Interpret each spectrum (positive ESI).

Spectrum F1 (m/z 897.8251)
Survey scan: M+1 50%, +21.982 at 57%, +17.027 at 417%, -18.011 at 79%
S (25-100%): 85.1015 [C6H13+] / 641.5855 [C43H77O3+] / 95.0858 [C7H11+] / 97.1014 [C7H13+] / 81.0702 [C6H9+] / 563.5389 [C37H71O3+] / 317.2831 [C22H37O+] / 109.1013 [C8H13+] / 83.0860 [C6H11+] / 655.5641.
ID: Best ion formula, uncertain: C59H109O5+. This ion alone may not settle the call. Estimated probability 0.69. tR 1084 s. CE 25.

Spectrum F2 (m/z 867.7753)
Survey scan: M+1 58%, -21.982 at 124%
S (25-100%): 867.7743 [precursor]. W (0-5%): 594.5528 / 566.5221 / 563.5393 / 580.5369 / 585.5216 [C37H70NaO3+] / 97.1014 [C7H13+] / 593.5492 / 83.0859 [C6H11+] / 565.5179.
ID: Ion formula C55H104NaO5+; adduct and structure open. This ion alone may not settle the call. Estimated probability 0.97. tR 1078 s. CE 25.

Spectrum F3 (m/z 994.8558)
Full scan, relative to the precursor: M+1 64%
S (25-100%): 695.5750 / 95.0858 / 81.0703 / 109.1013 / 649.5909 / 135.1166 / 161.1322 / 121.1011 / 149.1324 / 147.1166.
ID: Low-mass fragments fit 161.1322 C12H17+, 149.1324 C11H17+, 147.1166 C11H15+, 135.1166 C10H15+, 121.1011 C9H13+, 109.1013 C8H13+, 95.0858 C7H11+, 81.0703 C6H9+. No formula scored well. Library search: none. tR 1081 s. CE 25.

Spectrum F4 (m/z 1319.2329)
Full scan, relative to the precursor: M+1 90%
S (25-100%): 369.3506 [C27H45+]. M (5-25%): 161.1321 [C12H17+] / 147.1164 [C11H15+] / 135.1165 [C10H15+]. W (0-5%): 243.2101 [C18H27+] / 175.1475.
ID: Likely the lipid CE 18:1 (C45H78O2, [2M+NH4]+). This ion alone may not settle the call. Estimated probability 0.74. tR 1075 s. CE 25.

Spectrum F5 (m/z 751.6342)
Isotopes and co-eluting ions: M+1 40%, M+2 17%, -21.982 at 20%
S (25-100%): 751.6342 [precursor] / 383.2910 [C24H40NaO2+]. W (0-5%): 369.3508 [C27H45+].
ID: Best ion formula, uncertain: C51H84NaO2+. Estimated probability 0.64. tR 1076 s. CE 25.

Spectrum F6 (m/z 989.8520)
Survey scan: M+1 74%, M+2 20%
S (25-100%): 989.8475 [precursor]. M (5-25%): 707.5933 [C45H80NaO4+]. W (0-5%): 625.5145 / 685.6114 / 603.5326 [C37H72NaO4+] / 679.5624 [C43H76NaO4+] / 95.0859 [C7H11+] / 653.5452 / 81.0703 [C6H9+] / 109.1013 [C8H13+].
ID: Best ion formula, uncertain: C63H114NaO6+. tR 1084 s. CE 25.

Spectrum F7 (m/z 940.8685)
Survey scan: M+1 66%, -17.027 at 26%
S (25-100%): 591.5701 [C39H75O3+] / 85.1015 [C6H13+] / 641.5863 [C43H77O3+] / 97.1014 [C7H13+] / 95.0857 [C7H11+] / 655.5584 / 83.0858 [C6H11+] / 563.5389 [C37H71O3+]. M (5-25%): 681.5781 / 667.6013 [C45H79O3+].
ID: Best ion formula, uncertain: C61H114NO5+. tR 1084 s. CE 25.

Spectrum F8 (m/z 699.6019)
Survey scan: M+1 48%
S (25-100%): 699.6060 [precursor] / 331.2600 [C20H36NaO2+]. M (5-25%): 95.0858 [C7H11+]. W (0-5%): 109.1013 [C8H13+] / 81.0703 [C6H9+] / 369.3508 [C27H45+] / 121.1012 [C9H13+] / 135.1168 [C10H15+] / 83.0860 [C6H11+] / 97.1016 [C7H13+].
ID: A weak lead: CE 20:2, C47H80O2, [M+Na]+. Estimated probability 0.69. tR 1077 s. CE 25.

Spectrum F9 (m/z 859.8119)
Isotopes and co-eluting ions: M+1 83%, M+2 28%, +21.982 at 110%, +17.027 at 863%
S (25-100%): 97.1014 [C7H13+] / 603.5705 [C40H75O3+] / 577.5552 [C38H73O3+] / 83.0859 [C6H11+] / 85.1015 [C6H13+] / 111.1170 [C8H15+] / 95.0858 [C7H11+] / 563.5394 [C37H71O3+] / 81.0703 [C6H9+] / 591.5359 [C38H71O4+].
ID: Best ion formula, uncertain: C56H107O5+. tR 1086 s. CE 25.

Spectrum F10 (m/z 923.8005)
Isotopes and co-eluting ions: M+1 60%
S (25-100%): 923.8008 [precursor]. M (5-25%): 641.5461. W (0-5%): 619.5641 [C38H76NaO4+] / 613.5153 [C38H70NaO4+] / 625.5136 / 591.5325 [C36H72NaO4+] / 653.5464 [C41H74NaO4+] / 627.5308 [C39H72NaO4+] / 95.0858 [C7H11+] / 667.5621 [C42H76NaO4+].
ID: Best ion formula, uncertain: C58H108NaO6+. Estimated probability 0.82. tR 1076 s. CE 25.

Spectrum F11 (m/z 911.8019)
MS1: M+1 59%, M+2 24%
S (25-100%): 911.8008 [precursor]. W (0-5%): 627.5311 [C39H72NaO4+] / 655.5621 [C41H76NaO4+] / 605.5487 / 629.5464 [C39H74NaO4+] / 607.5649 / 599.4999 [C37H68NaO4+] / 633.5806 / 601.5155 [C37H70NaO4+] / 577.5187.
ID: C57H108NaO6+; most likely C57H108O6 as [M+Na]+. No structure assigned. Estimated probability 0.75. tR 1086 s. CE 25.

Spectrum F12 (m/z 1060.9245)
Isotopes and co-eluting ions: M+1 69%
S (25-100%): 761.6423 [C51H85O4+] / 603.5335 [C39H71O4+] / 631.5646 [C41H75O4+] / 95.0858 [C7H11+] / 81.0703 [C6H9+] / 109.1013 [C8H13+] / 121.1012 [C9H13+] / 135.1167 [C10H15+] / 733.6119 [C49H81O4+]. M (5-25%): 83.0858 [C6H11+].
ID: C69H122NO6+; most likely C69H118O6 as [M+NH4]+. No structure assigned. Estimated probability 0.85. tR 1078 s. CE 25.

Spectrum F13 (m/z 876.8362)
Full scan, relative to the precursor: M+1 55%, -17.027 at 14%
S (25-100%): 577.5211 [C37H69O4+] / 603.5429 / 97.1014 [C7H13+] / 83.0859 [C6H11+]. M (5-25%): 589.5549 [C39H73O3+] / 95.0858 [C7H11+] / 591.5328 / 563.5392 [C37H71O3+] / 111.1170 [C8H15+] / 85.1016 [C6H13+].
ID: Best ion formula, uncertain: C56H110NO5+. This ion alone may not settle the call. Estimated probability 0.70. tR 1084 s. CE 25.

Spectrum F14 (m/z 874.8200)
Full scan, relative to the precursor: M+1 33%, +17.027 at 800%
S (25-100%): 603.5333 [C39H71O4+] / 575.5015 / 591.5334 [C38H71O4+] / 617.5475. M (5-25%): 95.0857 [C7H11+] / 577.5162 / 81.0702 [C6H9+] / 83.0859 [C6H11+] / 109.1013 [C8H13+] / 97.1015 [C7H13+].
ID: Best ion formula, uncertain: C56H108NO5+. tR 1079 s. CE 25.

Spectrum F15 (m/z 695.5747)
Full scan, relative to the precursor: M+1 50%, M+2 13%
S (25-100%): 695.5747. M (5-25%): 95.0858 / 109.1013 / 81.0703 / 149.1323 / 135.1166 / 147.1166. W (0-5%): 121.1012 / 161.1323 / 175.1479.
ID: Tentative formulas, best first: C49H75O2+, score 0.83. Top candidate: [M+H]+ of C49H74O2. If C49H75O2+: fragments: 175.1479 C13H19+, 161.1323 C12H17+, 149.1323 C11H17+, 147.1166 C11H15+, 135.1166 C10H15+, 121.1012 C9H13+, 109.1013 C8H13+, 95.0858 C7H11+, 81.0703 C6H9+. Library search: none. tR 1083 s. CE 25.

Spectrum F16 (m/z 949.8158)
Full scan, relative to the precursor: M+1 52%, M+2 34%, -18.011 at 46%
S (25-100%): 949.8158 [precursor]. M (5-25%): 667.5623 [C42H76NaO4+]. W (0-5%): 639.5307 [C40H72NaO4+] / 645.5807 / 653.5473 [C41H74NaO4+] / 625.5149 / 617.5471 [C38H74NaO4+] / 95.0858 [C7H11+] / 631.5650 / 102.1279.
ID: Best ion formula, uncertain: C60H110NaO6+. Class: Glycerolipids. Estimated probability 0.61. tR 1079 s. CE 25.

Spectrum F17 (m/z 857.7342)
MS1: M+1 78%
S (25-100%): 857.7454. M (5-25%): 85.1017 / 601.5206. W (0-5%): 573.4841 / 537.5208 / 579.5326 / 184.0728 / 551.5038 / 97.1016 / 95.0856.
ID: Low-mass fragments fit 97.1016 C7H13+, 95.0856 C7H11+, 85.1017 C6H13+. No formula scored well. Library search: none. tR 1079 s. CE 25.

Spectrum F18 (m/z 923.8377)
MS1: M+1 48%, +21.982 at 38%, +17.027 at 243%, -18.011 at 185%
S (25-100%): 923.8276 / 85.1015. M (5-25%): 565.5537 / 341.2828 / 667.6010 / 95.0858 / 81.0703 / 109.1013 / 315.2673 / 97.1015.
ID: Low-mass fragments fit 109.1013 C8H13+, 97.1015 C7H13+, 95.0858 C7H11+, 85.1015 C6H13+, 81.0703 C6H9+. No formula scored well. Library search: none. tR 1086 s. CE 25.

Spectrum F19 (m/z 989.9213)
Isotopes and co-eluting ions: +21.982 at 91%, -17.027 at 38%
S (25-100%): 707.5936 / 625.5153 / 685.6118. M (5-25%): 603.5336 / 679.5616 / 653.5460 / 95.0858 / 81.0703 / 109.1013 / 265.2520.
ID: Low-mass fragments fit 109.1013 C8H13+, 95.0858 C7H11+, 81.0703 C6H9+. No formula scored well. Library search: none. tR 1084 s. CE 25.

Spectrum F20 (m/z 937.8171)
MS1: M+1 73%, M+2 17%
S (25-100%): 937.8163 [precursor]. W (0-5%): 655.5624 [C41H76NaO4+] / 627.5309 [C39H72NaO4+] / 633.5797 [C39H78NaO4+] / 681.5773 / 653.5468 [C41H74NaO4+] / 599.5001 [C37H68NaO4+] / 605.5494 / 577.5167 [C35H70NaO4+] / 659.5970.
ID: C59H110NaO6+; most likely C59H110O6 as [M+Na]+. No structure assigned. Class: Glycerolipids. Estimated probability 0.88. tR 1084 s. CE 25.

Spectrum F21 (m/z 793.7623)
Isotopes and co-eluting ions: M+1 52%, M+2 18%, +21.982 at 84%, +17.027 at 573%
S (25-100%): 537.5231 [C35H69O3+] / 85.1015 [C6H13+]. M (5-25%): 551.5020 [C35H67O4+] / 99.1171 [C7H15+] / 239.2366 [C16H31O+]. W (0-5%): 113.1323 [C8H17+] / 565.5555 [C37H73O3+] / 95.0857 / 109.1010.
ID: Best ion formula, uncertain: C51H101O5+. tR 1080 s. CE 25.

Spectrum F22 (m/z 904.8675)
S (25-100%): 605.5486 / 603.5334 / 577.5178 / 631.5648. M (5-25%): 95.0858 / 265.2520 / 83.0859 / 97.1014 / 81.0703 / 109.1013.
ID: Low-mass fragments fit 109.1013 C8H13+, 97.1014 C7H13+, 95.0858 C7H11+, 83.0859 C6H11+, 81.0703 C6H9+. No formula scored well. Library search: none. The spectrum may be mixed. tR 1083 s. CE 25.

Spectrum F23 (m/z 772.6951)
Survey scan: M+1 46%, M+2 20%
S (25-100%): 369.3509 [C27H45+]. M (5-25%): 184.0730 / 161.1323 [C12H17+] / 147.1166 [C11H15+] / 135.1167 [C10H15+] / 175.1478 [C13H19+] / 243.2099 [C18H27+] / 149.1325 [C11H17+]. W (0-5%): 109.1012 [C8H13+] / 95.0858 [C7H11+].
ID: Likely the lipid CE 26:5 (C53H86O2, [M+NH4]+). Estimated probability 0.86. tR 1078 s. CE 25.

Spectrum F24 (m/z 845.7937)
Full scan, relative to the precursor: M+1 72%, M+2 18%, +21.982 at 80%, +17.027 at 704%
S (25-100%): 97.1014 [C7H13+] / 589.5541 [C39H73O3+] / 563.5388 [C37H71O3+] / 83.0859 [C6H11+] / 111.1169 [C8H15+] / 85.1015 [C6H13+] / 577.5176 [C37H69O4+] / 95.0858 [C7H11+] / 81.0703 [C6H9+] / 845.7853.
ID: C55H105O5+; most likely C55H104O5 as [M+H]+. No structure assigned. Estimated probability 0.80. tR 1078 s. CE 25.

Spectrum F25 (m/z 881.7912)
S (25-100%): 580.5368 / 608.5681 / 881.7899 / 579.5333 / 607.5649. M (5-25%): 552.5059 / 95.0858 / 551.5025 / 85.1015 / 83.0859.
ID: Best ion formula, uncertain: C56H106NaO5+. This ion alone may not settle the call. The spectrum may be mixed. tR 1085 s. CE 25.

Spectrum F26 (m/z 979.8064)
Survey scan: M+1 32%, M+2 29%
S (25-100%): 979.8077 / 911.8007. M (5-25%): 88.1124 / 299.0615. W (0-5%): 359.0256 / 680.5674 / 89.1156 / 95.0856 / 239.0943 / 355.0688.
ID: Ion formula C61H112KO6+; adduct and structure open. This ion alone may not settle the call. tR 1086 s. CE 25.

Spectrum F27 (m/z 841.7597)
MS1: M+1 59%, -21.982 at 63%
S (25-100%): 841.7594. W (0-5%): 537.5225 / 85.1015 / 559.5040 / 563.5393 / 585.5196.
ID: Best ion formula, uncertain: C53H102NaO5+. tR 1082 s. CE 25.

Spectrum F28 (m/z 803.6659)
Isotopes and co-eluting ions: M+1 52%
S (25-100%): 803.6651 [precursor] / 435.3224 [C28H44NaO2+]. W (0-5%): 184.0729 / 369.3501.
ID: Likely the lipid CE 28:6 (C55H88O2, [M+Na]+). This ion alone may not settle the call. Estimated probability 0.74. tR 1082 s. CE 25.

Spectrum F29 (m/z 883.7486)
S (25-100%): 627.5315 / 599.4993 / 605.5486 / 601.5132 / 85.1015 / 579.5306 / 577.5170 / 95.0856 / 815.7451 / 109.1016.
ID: Ion formula C55H104KO5+; adduct and structure open. This ion alone may not settle the call. tR 1079 s. CE 25.

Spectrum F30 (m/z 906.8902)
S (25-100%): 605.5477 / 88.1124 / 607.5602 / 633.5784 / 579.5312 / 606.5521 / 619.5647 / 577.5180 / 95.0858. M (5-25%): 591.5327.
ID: Low-mass fragments fit 95.0858 C7H11+, 88.1124 C5H14N+. No formula scored well. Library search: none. The spectrum may be mixed. tR 1081 s. CE 25.

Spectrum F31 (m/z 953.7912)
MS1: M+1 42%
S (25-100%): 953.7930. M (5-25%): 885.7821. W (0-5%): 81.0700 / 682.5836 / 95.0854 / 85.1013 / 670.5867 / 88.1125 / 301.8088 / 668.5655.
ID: Ion formula C59H110KO6+; adduct and structure open. This ion alone may not settle the call. tR 1086 s. CE 25.

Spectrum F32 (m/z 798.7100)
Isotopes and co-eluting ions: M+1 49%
S (25-100%): 369.3507 [C27H45+]. M (5-25%): 161.1322 [C12H17+] / 147.1165 [C11H15+] / 135.1166 [C10H15+] / 243.2103 [C18H27+] / 175.1479 [C13H19+] / 149.1322 [C11H17+] / 109.1012 [C8H13+] / 95.0858 [C7H11+] / 203.1791 [C15H23+].
ID: Likely the lipid CE 28:6 (C55H88O2, [M+NH4]+). Estimated probability 0.80. tR 1078 s. CE 25.

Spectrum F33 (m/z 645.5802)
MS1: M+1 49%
S (25-100%): 645.5800 [precursor]. M (5-25%): 95.0858 [C7H11+] / 81.0703 [C6H9+] / 83.0859 [C6H11+] / 97.1014 [C7H13+] / 109.1012 [C8H13+] / 121.1011 [C9H13+] / 135.1166 [C10H15+] / 111.1169 [C8H15+] / 123.1167 [C9H15+].
ID: Best ion formula, uncertain: C42H77O4+. Estimated probability 0.88. tR 1077 s. CE 25.

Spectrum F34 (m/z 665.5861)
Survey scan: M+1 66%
S (25-100%): 665.5866 [precursor] / 85.1015 [C6H13+] / 301.2881. M (5-25%): 497.2707 / 95.0858 [C7H11+] / 553.3345 / 81.0703 [C6H9+] / 97.1014 [C7H13+] / 496.2682 / 83.0859 [C6H11+].
ID: Best ion formula, uncertain: C45H77O3+. This ion alone may not settle the call. Estimated probability 0.57. tR 1077 s. CE 25.

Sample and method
Species: Homo sapiens
Mass spectrometer: ABI Sciex 6600 TripleTOF
Genotype: circLARP2 knockout
Strain: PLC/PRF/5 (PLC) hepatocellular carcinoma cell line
Material: Cultured cells
Sample: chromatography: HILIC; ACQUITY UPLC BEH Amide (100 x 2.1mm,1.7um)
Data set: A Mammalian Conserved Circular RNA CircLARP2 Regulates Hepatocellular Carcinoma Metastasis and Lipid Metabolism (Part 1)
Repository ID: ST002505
